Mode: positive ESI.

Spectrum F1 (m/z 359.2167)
79.055:171 = C6H7+
84.081:71 = C5H10N+
93.070:102 = C7H9+
106.066:118 = C7H8N+
120.081:48 = C8H10N+
133.089:101 = C9H11N+•
135.117:78 = C10H15+
145.101:56 = C11H13+
162.128:1000 = C11H16N+ loss of C6H15NO6
180.139:61 = C11H18NO+ loss of C6H13NO5
222.149:94 = C13H20NO2+ loss of C4H11NO4
282.170:472 = C15H24NO4+ loss of C2H7NO2
Annotation: Likely formula C17H27NO6 ([M+NH4]+, ion C17H31N2O6+). RT 166 s.

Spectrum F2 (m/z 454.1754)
91.055:141 = C7H7+
107.050:848 = C7H7O+
165.070:53 = C13H9+
183.081:221 = C13H11O+
197.071:118 = C12H9N2O+
212.082:47 = C12H10N3O+
261.102:333 = C17H13N2O+ loss of C10H11NO3
275.119:37 = C18H15N2O+ loss of C9H9NO3
287.105:85 = C18H13N3O+•
288.113:278 = C18H14N3O+ loss of C9H10O3
291.113:37 = C18H15N2O2+ loss of C9H9NO2
300.113:93 = C19H14N3O+ loss of C8H10O3
316.108:81 = C19H14N3O2+ loss of C8H10O2
352.134:52 = C24H18NO2+ loss of C3H6N2O2
394.155:595 = C25H20N3O2+ loss of C2H4O2
422.150:520 = C26H20N3O3+ loss of CH4O
454.176:1000 = C27H24N3O4+ (precursor)
Annotation: Likely formula C27H23N3O4 ([M+H]+, ion C27H24N3O4+). RT 166 s.
Possible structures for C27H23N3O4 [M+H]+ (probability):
0.20 COC1(Cc2ccc(O)cc2)N=C2C(Cc3ccccc3)=NC(c3ccc(O)cc3)=CN2C1=O (in silico)
0.80 not listed

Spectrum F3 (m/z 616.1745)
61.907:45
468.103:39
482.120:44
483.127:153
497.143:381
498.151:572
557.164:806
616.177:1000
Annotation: Ranked ion formulas (unconfirmed): C40H26NO6+ (score 0.10, explains 93%). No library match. RT 164 s.

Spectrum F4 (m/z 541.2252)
67.055:89 = C5H7+
79.055:88 = C6H7+
81.071:81 = C6H9+
91.055:134 = C7H7+
93.070:52 = C7H9+
105.070:100 = C8H9+
117.070:236 = C9H9+
119.086:28 = C9H11+
129.070:66 = C10H9+
130.078:24
131.086:370 = C10H11+
144.094:25
145.101:133 = C11H13+
155.086:20 = C12H11+
159.117:245 = C12H15+
173.096:57 = C12H13O+
184.074:53 = C9H12O4+•
219.139:24 = C14H19O2+
361.162:43
421.183:63
481.205:241 = C22H34NaO10+ loss of C2H4O2
541.226:1000 = C24H38NaO12+ (precursor)
Annotation: Likely formula C24H38O12 ([M+Na]+, ion C24H38NaO12+). RT 167 s.
Possible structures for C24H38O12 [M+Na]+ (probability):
0.13 (3,5,7,9,11-pentaacetyloxy-10-methylundecyl) acetate, CC(=O)OCCC(CC(CC(CC(OC(C)=O)C(C)COC(C)=O)OC(C)=O)OC(C)=O)OC(C)=O
0.09 CC(=O)OCCC(CC(CC(CC(CC(C)OC(C)=O)OC(C)=O)OC(C)=O)OC(C)=O)OC(C)=O (in silico)
0.78 not listed

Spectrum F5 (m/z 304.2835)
56.050:147 = C3H6N+
57.071:239 = C4H9+
58.066:100 = C3H8N+
60.045:27 = C2H6NO+
68.050:12 = C4H6N+
70.073:10
71.086:151 = C5H11+
74.061:138 = C3H8NO+
85.102:73 = C6H13+
86.061:24 = C4H8NO+
88.076:138 = C4H10NO+
104.071:10 = C4H10NO2+
113.060:52 = C6H9O2+ loss of C11H29NO
118.087:48 = C5H12NO2+ loss of C12H26O
122.081:240 = C4H12NO3+ loss of C13H26
256.264:52 = C16H34NO+ loss of CH4O2
304.285:1000 = C17H38NO3+ (precursor)
Annotation: Likely formula C17H37NO3 ([M+H]+, ion C17H38NO3+). Class: Organonitrogen compounds. RT 164 s.
Possible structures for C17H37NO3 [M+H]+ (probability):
0.49 N,N-bis(2-hydroxyethyl)tridecan-1-amine oxide, CCCCCCCCCCCCC[N+]([O-])(CCO)CCO
0.51 not listed

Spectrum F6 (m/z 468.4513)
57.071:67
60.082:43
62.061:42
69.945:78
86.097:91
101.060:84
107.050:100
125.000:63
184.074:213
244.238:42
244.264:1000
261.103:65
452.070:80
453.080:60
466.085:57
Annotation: Fragments with one fitting formula: 107.050 C7H7O+, 101.060 C5H9O2+, 86.097 C5H12N+, 57.071 C4H9+. Ranked ion formulas (unconfirmed): C28H58N3O2+ (score 0.19, explains 58%). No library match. RT 166 s.

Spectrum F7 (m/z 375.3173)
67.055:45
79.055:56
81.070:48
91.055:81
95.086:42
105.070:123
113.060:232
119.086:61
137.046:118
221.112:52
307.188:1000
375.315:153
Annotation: Fragments with one fitting formula: 119.086 C9H11+, 113.060 C6H9O2+, 105.070 C8H9+, 91.055 C7H7+, 79.055 C6H7+. Formula: undetermined. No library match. RT 166 s.

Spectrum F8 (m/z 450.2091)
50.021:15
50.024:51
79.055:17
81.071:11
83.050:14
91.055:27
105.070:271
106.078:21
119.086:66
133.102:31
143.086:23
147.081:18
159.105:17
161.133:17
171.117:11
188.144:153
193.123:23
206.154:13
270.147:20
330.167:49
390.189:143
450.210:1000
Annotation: Fragments with one fitting formula: 161.133 C12H17+, 143.086 C11H11+, 133.102 C10H13+, 119.086 C9H11+, 105.070 C8H9+, 91.055 C7H7+, 83.050 C5H7O+, 79.055 C6H7+. Ranked ion formulas (unconfirmed): C21H33NNaO8+ (score 0.22, explains 97%). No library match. RT 168 s.

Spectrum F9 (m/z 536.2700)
67.055:138 = C5H7+
79.055:114 = C6H7+
81.071:94 = C6H9+
91.055:232 = C7H7+
93.070:88 = C7H9+
104.108:75
105.070:176 = C8H9+
117.070:383 = C9H9+
119.086:63 = C9H11+
129.070:161 = C10H9+
131.086:1000 = C10H11+
144.094:58
145.101:426 = C11H13+
155.086:59 = C12H11+
159.117:737 = C12H15+
173.096:275 = C12H13O+
184.074:69
191.106:41
219.138:765 = C14H19O2+
459.223:83 = C22H35O10+ loss of C2H7NO2
Annotation: Likely formula C24H38O12 ([M+NH4]+, ion C24H42NO12+). RT 168 s.

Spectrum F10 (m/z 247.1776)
57.071:66 = C4H9+ loss of C9H15N2NaO
59.050:69 = C3H7O+ loss of C10H17N2Na
81.071:43 = C6H9+ loss of C7H15N2NaO
93.071:65 = C7H9+ loss of C6H15N2NaO
105.071:44 = C8H9+ loss of C5H15N2NaO
115.977:53
119.086:51 = C9H11+ loss of C4H13N2NaO
121.102:45 = C9H13+ loss of C4H11N2NaO
124.087:1000
148.088:57
159.117:40 = C12H15+ loss of CH9N2NaO
219.176:85
227.093:339
229.160:42
247.179:827 = C13H24N2NaO+ (precursor)
Annotation: Likely Dicyclohexylurea, O=C(NC1CCCCC1)NC1CCCCC1 (C13H24N2O, [M+Na]+). Class: Organic carbonic acids and derivatives. This ion alone may not settle the call. RT 167 s.

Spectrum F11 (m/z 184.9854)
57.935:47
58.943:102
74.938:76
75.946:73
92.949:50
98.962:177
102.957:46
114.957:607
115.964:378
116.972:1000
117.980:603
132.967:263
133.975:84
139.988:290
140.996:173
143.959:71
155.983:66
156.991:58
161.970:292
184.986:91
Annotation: Reads as inorganic or metal-containing ion. RT 169 s.

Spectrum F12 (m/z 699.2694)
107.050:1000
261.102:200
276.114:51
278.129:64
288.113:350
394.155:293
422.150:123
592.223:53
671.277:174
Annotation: Precursor loses CO to 671.277. Fragments with one fitting formula: 107.050 C7H7O+. Formula: undetermined. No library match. RT 173 s.

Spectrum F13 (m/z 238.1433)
109.065:107 = C7H9O+ loss of C6H11NO2
125.016:194
136.112:148 = C9H14N+ loss of C4H6O3
137.096:43 = C9H13O+ loss of C4H7NO2
178.123:1000 = C11H16NO+ loss of C2H4O2
179.062:62
207.057:63
220.089:71
238.144:904 = C13H20NO3+ (precursor)
Annotation: Likely formula C13H19NO3 ([M+H]+, ion C13H20NO3+). Class: Azoles. RT 165 s.

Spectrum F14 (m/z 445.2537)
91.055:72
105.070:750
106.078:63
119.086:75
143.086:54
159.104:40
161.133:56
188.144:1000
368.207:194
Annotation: Fragments with one fitting formula: 161.133 C12H17+, 143.086 C11H11+, 119.086 C9H11+, 105.070 C8H9+, 91.055 C7H7+. Ranked ion formulas (unconfirmed): C21H37N2O8+ (score 0.44, explains 100%). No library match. RT 168 s.

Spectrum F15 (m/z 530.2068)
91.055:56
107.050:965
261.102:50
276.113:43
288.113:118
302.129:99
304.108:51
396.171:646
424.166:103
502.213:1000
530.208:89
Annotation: Fragments with one fitting formula: 107.050 C7H7O+, 91.055 C7H7+. Formula: undetermined. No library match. RT 165 s.

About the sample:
Source: Mus musculus
Mass spectrometer: Q Exactive Plus
Extract: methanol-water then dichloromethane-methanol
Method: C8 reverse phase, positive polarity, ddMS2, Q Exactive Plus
Material: lung tissue
Latitude and longitude as deposited: 35.19 N, 97.44 W
Treatment: influenza A virus infection
Health: influenza
Data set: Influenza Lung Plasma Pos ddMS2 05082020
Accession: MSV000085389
